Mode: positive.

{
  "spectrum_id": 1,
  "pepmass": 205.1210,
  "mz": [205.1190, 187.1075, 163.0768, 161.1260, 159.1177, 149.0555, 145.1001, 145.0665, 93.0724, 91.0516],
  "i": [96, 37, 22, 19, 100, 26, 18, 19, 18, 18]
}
Mass differences fit C2H4O2 to 145.1001. Retention 112 s.

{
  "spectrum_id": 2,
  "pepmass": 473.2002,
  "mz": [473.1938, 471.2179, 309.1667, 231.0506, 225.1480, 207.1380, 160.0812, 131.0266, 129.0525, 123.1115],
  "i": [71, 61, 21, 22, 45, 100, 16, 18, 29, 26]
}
Unknown. Retention 123 s.

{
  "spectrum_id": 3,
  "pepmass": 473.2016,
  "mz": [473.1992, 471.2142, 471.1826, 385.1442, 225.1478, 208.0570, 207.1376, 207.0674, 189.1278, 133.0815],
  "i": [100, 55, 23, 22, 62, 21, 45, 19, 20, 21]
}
Ion formula probably C22H33O11+. Retention 128 s.

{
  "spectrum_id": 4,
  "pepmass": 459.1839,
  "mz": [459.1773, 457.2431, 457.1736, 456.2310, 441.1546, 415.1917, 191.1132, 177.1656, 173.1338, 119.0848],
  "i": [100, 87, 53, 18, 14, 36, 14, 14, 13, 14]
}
Ion formula probably C19H32NaO11+. This spectrum alone may not be enough to confirm it. Some main peaks are unassigned, so the spectrum may be mixed. Retention 126 s.

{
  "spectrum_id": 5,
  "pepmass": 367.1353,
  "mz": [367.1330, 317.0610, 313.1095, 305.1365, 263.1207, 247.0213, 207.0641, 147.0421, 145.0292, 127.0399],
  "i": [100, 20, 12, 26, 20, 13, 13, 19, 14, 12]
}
Ion formula probably C16H24NaO8+. A better scan would help confirm this. Retention 109 s.

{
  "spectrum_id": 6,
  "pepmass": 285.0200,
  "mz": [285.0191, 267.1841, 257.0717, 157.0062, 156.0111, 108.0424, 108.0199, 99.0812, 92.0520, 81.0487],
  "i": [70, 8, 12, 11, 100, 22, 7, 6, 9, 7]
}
Tentatively Sulfachloropyridazine, Nc1ccc(S(=O)(=O)Nc2ccc(Cl)nn2)cc1 (C10H9ClN4O2S, [M+H]+). Retention 121 s.
Ranked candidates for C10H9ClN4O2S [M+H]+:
  Sulfachloropyridazine, Nc1ccc(S(=O)(=O)Nc2ccc(Cl)nn2)cc1: 57%
  Sulfaclozine, Nc1ccc(S(=O)(=O)Nc2cncc(Cl)n2)cc1: 33%
  sulfachlorpyrazine, Nc1ccc(S(=O)(=O)Nc2cnc(Cl)cn2)cc1: 4%
  other: 6%
Peak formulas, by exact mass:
  m/z 156.0111 C6H6NO2S+
  m/z 157.0062 C5H5N2O2S+
  m/z 285.0191 precursor

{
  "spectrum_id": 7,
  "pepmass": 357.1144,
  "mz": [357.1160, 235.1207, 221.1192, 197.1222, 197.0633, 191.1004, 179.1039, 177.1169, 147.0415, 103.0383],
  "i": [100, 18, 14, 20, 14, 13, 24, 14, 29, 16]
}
Ion formula probably C14H22NaO9+. Another ion of the same compound would help confirm this. Retention 116 s.

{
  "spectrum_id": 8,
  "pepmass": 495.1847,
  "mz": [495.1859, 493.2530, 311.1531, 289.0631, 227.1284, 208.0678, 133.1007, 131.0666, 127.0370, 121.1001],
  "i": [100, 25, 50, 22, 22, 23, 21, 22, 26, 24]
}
Ion formula probably C24H31O11+. A better scan would help confirm this. Retention 128 s.

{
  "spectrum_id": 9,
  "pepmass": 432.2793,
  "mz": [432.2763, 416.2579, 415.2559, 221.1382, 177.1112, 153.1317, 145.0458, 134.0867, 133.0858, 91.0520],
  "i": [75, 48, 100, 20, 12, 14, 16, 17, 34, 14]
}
Likely Nonaethylene glycol, OCCOCCOCCOCCOCCOCCOCCOCCOCCO (C18H38O10, [M+NH4]+). A better scan would help confirm this. Retention 119 s.
Ranked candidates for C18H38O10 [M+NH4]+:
  Nonaethylene glycol, OCCOCCOCCOCCOCCOCCOCCOCCOCCO: 81%
  other: 19%
Peak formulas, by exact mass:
  m/z 133.0858 C6H13O3+ from *CCOCCOCCO
  m/z 177.1112 C8H17O4+ from *CCOCCOCCOCCO
  m/z 221.1382 C10H21O5+ from *CCOCCOCCOCCOCCO
  m/z 415.2559 C18H39O10+
  m/z 432.2763 precursor

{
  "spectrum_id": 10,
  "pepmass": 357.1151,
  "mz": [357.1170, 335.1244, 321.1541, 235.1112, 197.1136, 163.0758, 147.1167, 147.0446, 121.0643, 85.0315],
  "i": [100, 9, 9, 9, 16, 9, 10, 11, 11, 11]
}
By mass alone: 147.1167 C11H15+. Retention 117 s.

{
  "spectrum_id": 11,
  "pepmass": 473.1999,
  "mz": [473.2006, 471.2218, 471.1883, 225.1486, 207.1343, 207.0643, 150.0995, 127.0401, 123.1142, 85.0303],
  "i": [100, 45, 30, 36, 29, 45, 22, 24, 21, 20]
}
Ion formula probably C22H33O11+. A better scan would help confirm this. Retention 124 s.

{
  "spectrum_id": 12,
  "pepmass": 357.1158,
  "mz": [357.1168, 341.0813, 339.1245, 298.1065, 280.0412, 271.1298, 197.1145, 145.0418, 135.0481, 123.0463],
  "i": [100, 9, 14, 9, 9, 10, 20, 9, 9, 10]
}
Ion formula probably C16H21O9+. Possibly formed in the source. Retention 118 s.

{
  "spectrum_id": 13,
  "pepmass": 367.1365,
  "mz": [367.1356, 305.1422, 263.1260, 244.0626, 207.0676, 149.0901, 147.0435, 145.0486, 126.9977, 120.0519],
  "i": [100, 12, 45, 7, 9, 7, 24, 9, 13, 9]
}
Ion formula probably C16H24NaO8+. A better scan would help confirm this. Retention 111 s.

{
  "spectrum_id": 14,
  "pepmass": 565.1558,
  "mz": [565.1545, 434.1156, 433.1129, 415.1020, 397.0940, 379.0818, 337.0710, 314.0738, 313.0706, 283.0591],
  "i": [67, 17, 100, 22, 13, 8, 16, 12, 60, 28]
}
Tentatively O=c1cc(-c2ccc(O)cc2)oc2c(C3OC(CO)C(O)C(O)C3OC3OC(CO)C(O)C3O)c(O)cc(O)c12 or a related isomer (C26H28O14, [M+H]+). Likely class: Flavonoids. Retention 128 s.
Ranked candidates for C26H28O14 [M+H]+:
  Isovitexin 2''-O-arabinoside, O=c1cc(-c2ccc(O)cc2)oc2cc(O)c(C3OC(CO)C(O)C(O)C3OC3OCC(O)C(O)C3O)c(O)c12: 10%
  O=c1cc(-c2ccc(O)cc2)oc2c(C3OC(CO)C(O)C(O)C3OC3OCC(O)C(O)C3O)c(O)cc(O)c12: 6%
  O=c1cc(-c2ccc(O)cc2)oc2c(C3OC(CO)C(O)C(O)C3OC3OC(CO)C(O)C3O)c(O)cc(O)c12: 4%
  other: 80%
Peak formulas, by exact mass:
  m/z 283.0591 C16H11O5+
  m/z 313.0706 C17H13O6+
  m/z 337.0710 C19H13O6+
  m/z 415.1020 C21H19O9+
  m/z 433.1129 C21H21O10+
  m/z 565.1545 precursor

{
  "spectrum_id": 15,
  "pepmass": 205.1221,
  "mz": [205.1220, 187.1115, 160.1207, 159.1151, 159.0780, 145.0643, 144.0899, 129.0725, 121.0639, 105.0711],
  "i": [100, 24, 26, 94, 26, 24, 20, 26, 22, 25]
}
C13H17O2+; most likely C13H16O2 as [M+H]+. No structure assigned. Retention 110 s.
Ranked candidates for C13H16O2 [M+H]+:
  4,5a,6,9,9a,9b-hexahydro-1H-dibenzofuran-4a-carbaldehyde, O=CC12CC=CCC1C1CC=CCC1O2: 18%
  C#CC1CCC2(C)C=CC(=O)C(O)C2C1: 5%
  other: 77%
Peak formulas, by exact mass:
  m/z 105.0711 C8H9+
  m/z 121.0639 C8H9O+
  m/z 145.0643 C10H9O+
  m/z 159.1151 C12H15+
  m/z 187.1115 C13H15O+
  m/z 205.1220 precursor

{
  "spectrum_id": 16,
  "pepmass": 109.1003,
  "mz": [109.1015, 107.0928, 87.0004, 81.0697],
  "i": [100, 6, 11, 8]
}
Composition C8H13+; not identified further. A better scan would help confirm this. Retention 121 s.

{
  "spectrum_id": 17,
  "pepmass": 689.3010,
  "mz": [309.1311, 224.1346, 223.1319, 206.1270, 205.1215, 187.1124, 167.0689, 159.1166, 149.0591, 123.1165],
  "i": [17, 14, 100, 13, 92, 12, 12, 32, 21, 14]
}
Ion formula probably C32H49O16+. Retention 111 s.
Peak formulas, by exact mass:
  m/z 123.1165 C9H15+
  m/z 149.0591 C9H9O2+
  m/z 159.1166 C12H15+
  m/z 167.0689 C9H11O3+
  m/z 187.1124 C13H15O+
  m/z 205.1215 C13H17O2+
  m/z 223.1319 C13H19O3+
  m/z 309.1311 C16H21O6+

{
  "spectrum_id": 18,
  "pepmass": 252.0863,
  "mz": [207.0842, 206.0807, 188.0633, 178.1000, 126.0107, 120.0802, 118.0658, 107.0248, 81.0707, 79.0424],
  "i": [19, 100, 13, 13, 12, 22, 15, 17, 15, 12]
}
Ion formula probably C12H14NO5+. Retention 115 s.
Peak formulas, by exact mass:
  m/z 81.0707 C6H9+
  m/z 118.0658 C8H8N+
  m/z 120.0802 C8H10N+
  m/z 206.0807 C11H12NO3+

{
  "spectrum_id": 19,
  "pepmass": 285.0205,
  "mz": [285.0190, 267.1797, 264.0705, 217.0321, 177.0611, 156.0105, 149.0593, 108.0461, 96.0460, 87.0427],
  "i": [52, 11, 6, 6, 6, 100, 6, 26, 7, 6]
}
Tentatively Sulfachloropyridazine, Nc1ccc(S(=O)(=O)Nc2ccc(Cl)nn2)cc1 or a related isomer (C10H9ClN4O2S, [M+H]+). Retention 120 s.
Ranked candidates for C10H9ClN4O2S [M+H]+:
  Sulfachloropyridazine, Nc1ccc(S(=O)(=O)Nc2ccc(Cl)nn2)cc1: 43%
  Sulfaclozine, Nc1ccc(S(=O)(=O)Nc2cncc(Cl)n2)cc1: 38%
  4-amino-N-(3-chloropyrazin-2-yl)benzenesulfonamide, Nc1ccc(S(=O)(=O)Nc2nccnc2Cl)cc1: 3%
  other: 16%
Peak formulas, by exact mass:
  m/z 87.0427 C4H7O2+
  m/z 156.0105 C6H6NO2S+
  m/z 285.0190 precursor

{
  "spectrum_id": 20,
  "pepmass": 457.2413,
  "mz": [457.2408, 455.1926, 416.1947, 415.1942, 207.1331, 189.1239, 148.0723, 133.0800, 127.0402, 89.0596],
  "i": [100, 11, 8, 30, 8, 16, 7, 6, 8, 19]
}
Mass differences fit C3H6 to 415.1942. By mass alone: 89.0596 C4H9O2+. Possible markers: 89.0596 (polyethylene glycol unit). Retention 129 s.

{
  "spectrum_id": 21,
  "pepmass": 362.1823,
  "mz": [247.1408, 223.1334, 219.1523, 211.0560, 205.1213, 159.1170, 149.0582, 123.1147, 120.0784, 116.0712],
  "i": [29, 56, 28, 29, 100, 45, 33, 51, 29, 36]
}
Ion formula probably C16H28NO8+. A better scan would help confirm this. Retention 108 s.
Peak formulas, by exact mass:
  m/z 149.0582 C9H9O2+
  m/z 159.1170 C12H15+
  m/z 205.1213 C13H17O2+
  m/z 223.1334 C13H19O3+

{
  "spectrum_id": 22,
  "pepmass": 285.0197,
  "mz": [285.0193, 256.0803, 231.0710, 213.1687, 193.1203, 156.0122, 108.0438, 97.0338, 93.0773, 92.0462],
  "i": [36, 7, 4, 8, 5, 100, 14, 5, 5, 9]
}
Tentatively Sulfachloropyridazine, Nc1ccc(S(=O)(=O)Nc2ccc(Cl)nn2)cc1 (C10H9ClN4O2S, [M+H]+). A better scan would help confirm this. Retention 123 s.
Ranked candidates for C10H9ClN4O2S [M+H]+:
  Sulfachloropyridazine, Nc1ccc(S(=O)(=O)Nc2ccc(Cl)nn2)cc1: 55%
  Sulfaclozine, Nc1ccc(S(=O)(=O)Nc2cncc(Cl)n2)cc1: 23%
  other: 22%
Peak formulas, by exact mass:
  m/z 108.0438 C6H6NO+
  m/z 156.0122 C6H6NO2S+
  m/z 285.0193 precursor

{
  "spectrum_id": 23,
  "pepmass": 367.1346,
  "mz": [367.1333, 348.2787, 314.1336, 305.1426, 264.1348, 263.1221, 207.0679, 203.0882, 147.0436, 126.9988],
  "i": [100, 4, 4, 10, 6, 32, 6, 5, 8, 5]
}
Ion formula probably C16H24NaO8+. A better scan would help confirm this. Retention 111 s.
Peak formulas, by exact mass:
  m/z 126.9988 C3H4NaO4+
  m/z 147.0436 C9H7O2+
  m/z 203.0882 C7H16NaO5+
  m/z 263.1221 C13H20NaO4+
  m/z 367.1333 precursor

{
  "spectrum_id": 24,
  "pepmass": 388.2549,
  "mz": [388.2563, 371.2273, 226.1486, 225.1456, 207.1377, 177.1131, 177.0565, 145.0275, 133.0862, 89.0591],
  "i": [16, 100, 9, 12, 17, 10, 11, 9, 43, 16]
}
Likely Octaethylene glycol, OCCOCCOCCOCCOCCOCCOCCOCCO (C16H34O9, [M+NH4]+). A better scan would help confirm this. Retention 109 s.
Ranked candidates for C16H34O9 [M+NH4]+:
  Octaethylene glycol, OCCOCCOCCOCCOCCOCCOCCOCCO: 85%
  other: 15%
Peak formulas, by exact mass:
  m/z 89.0591 C4H9O2+ from *CCOCCO
  m/z 133.0862 C6H13O3+ from *CCOCCOCCO
  m/z 145.0275 C9H5O2+
  m/z 177.1131 C8H17O4+ from *CCOCCOCCOCCO
  m/z 207.1377 C13H19O2+
  m/z 225.1456 C13H21O3+
  m/z 371.2273 C16H35O9+
  m/z 388.2563 precursor

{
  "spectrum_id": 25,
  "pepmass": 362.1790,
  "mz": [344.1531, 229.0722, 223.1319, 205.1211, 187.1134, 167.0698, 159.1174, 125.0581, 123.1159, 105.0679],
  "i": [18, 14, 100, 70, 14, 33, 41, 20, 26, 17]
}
C16H28NO8+; most likely C16H24O8 as [M+NH4]+. No structure assigned. Retention 112 s.
Peak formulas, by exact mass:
  m/z 123.1159 C9H15+
  m/z 125.0581 C7H9O2+
  m/z 159.1174 C12H15+
  m/z 167.0698 C9H11O3+
  m/z 205.1211 C13H17O2+
  m/z 223.1319 C13H19O3+

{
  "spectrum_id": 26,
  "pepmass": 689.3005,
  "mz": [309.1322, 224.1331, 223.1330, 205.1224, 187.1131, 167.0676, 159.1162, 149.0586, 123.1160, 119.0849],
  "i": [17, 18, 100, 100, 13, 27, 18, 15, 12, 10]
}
Ion formula probably C32H49O16+. Retention 111 s.
Peak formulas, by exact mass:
  m/z 119.0849 C9H11+
  m/z 123.1160 C9H15+
  m/z 149.0586 C9H9O2+
  m/z 159.1162 C12H15+
  m/z 205.1224 C13H17O2+
  m/z 223.1330 C13H19O3+
  m/z 309.1322 C16H21O6+

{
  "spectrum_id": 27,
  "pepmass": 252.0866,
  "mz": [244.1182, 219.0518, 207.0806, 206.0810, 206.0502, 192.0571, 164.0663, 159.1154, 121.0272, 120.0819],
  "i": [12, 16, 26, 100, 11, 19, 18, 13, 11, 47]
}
Ion formula probably C12H14NO5+. Retention 117 s.
Peak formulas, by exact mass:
  m/z 120.0819 C8H10N+
  m/z 121.0272 C7H5O2+
  m/z 206.0810 C11H12NO3+

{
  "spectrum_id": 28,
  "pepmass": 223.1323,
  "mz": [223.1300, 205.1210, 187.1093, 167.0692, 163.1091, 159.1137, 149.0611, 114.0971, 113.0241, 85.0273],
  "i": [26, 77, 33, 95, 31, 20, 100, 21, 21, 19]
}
Ion formula probably C13H19O3+. Retention 110 s.

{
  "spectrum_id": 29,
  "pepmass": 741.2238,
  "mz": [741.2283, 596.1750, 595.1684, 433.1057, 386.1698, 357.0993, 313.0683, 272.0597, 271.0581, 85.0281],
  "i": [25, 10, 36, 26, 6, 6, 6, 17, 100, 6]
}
C33H41O19+; most likely C33H40O19 as [M+H]+. No structure assigned. Retention 120 s.
Peak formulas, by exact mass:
  m/z 85.0281 C4H5O2+
  m/z 271.0581 C15H11O5+
  m/z 313.0683 C17H13O6+
  m/z 357.0993 C12H21O12+
  m/z 595.1684 C27H31O15+
  m/z 741.2283 precursor

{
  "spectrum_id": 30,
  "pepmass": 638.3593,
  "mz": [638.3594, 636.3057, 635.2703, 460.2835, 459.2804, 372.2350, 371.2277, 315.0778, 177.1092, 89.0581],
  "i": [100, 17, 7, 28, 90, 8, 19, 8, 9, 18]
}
Ion formula probably C26H56NO16+. Retention 119 s.
Ranked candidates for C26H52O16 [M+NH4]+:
  OCCOCCOCCOCCOCCOCCOCCOCCOCCOCCOC1OC(CO)C(O)C(O)C1O (in silico): 13%
  other: 87%
Peak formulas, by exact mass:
  m/z 89.0581 C4H9O2+
  m/z 371.2277 C16H35O9+
  m/z 459.2804 C20H43O11+
  m/z 638.3594 precursor

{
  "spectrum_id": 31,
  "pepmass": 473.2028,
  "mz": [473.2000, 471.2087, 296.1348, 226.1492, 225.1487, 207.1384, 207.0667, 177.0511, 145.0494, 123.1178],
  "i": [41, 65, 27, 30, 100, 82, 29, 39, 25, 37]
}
By mass alone: 123.1178 C9H15+. Retention 122 s.

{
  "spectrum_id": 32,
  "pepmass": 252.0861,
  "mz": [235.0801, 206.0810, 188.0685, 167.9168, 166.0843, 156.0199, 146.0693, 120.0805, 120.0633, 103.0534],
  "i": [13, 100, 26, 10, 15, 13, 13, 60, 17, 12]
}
C12H14NO5+; most likely C12H13NO5 as [M+H]+. No structure assigned. Retention 123 s.
Ranked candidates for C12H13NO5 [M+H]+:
  n-carboxyacetyl-d-phenylalanine, O=C(O)CC(=O)NC(Cc1ccccc1)C(=O)O: 19%
  O=C(CO)C(=O)NC(Cc1ccccc1)C(=O)O (in silico): 7%
  other: 74%
Peak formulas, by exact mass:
  m/z 103.0534 C8H7+
  m/z 120.0805 C8H10N+
  m/z 166.0843 C9H12NO2+
  m/z 188.0685 C11H10NO2+
  m/z 206.0810 C11H12NO3+

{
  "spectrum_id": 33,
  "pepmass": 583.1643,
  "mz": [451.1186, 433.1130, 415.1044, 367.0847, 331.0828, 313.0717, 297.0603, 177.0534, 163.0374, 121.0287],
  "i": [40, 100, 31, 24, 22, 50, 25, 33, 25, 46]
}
Ion formula probably C26H31O15+. Retention 108 s.
Peak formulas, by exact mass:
  m/z 121.0287 C7H5O2+
  m/z 163.0374 C9H7O3+
  m/z 177.0534 C10H9O3+
  m/z 297.0603 C13H13O8+
  m/z 313.0717 C17H13O6+
  m/z 367.0847 C13H19O12+
  m/z 451.1186 C21H23O11+

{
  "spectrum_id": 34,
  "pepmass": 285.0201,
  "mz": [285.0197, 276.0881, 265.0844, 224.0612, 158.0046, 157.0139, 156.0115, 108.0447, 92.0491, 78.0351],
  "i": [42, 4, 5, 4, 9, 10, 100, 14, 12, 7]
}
Likely Sulfachloropyridazine, Nc1ccc(S(=O)(=O)Nc2ccc(Cl)nn2)cc1 (C10H9ClN4O2S, [M+H]+). Retention 122 s.
Ranked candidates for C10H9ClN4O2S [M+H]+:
  Sulfachloropyridazine, Nc1ccc(S(=O)(=O)Nc2ccc(Cl)nn2)cc1: 72%
  Sulfaclozine, Nc1ccc(S(=O)(=O)Nc2cncc(Cl)n2)cc1: 9%
  other: 19%
Peak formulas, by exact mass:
  m/z 92.0491 C6H6N+ from *c1ccc(N)cc1
  m/z 108.0447 C6H6NO+
  m/z 156.0115 C6H6NO2S+ from *S(=O)(=O)c1ccc(N)cc1
  m/z 285.0197 precursor

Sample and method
Sample origin: Citrus sinensis
Mass spectrometer: maXis 4G
Run details: material: leaf; extract: ethanol (100%)
Title: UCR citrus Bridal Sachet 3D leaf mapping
Tags: citrus, orange, HLB, greening, leaf
Accession: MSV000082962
